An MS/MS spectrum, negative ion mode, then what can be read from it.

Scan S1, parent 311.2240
strong, > 50 % at m/z 311.2235 [C18H31O4- (precursor)].
medium, 10–50 % at m/z 223.2065 [C15H27O- (C3H4O3 lost)], 293.2134 [C18H29O3- (H2O lost)].
weak, ≤ 10 % at m/z 217.2282, 218.9389, 300.9672.
Interpretation: Likely formula C18H32O4 ([M-H]-, ion C18H31O4-). The spectrum may be mixed. Observed at 10.6 min. Energy setting: 28.

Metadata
Species: Mus musculus
Acquired on: Thermo Q Exactive HF hybrid Orbitrap
Preparation in this study: Liver homogenised in PBS, SPLASH internal standards, Bligh-Dyer extraction, resuspended in methanol:chloroform 9:1; Vanquish UHPLC with Q Exactive HF, data-dependent acquisition, positive and negative ESI.
This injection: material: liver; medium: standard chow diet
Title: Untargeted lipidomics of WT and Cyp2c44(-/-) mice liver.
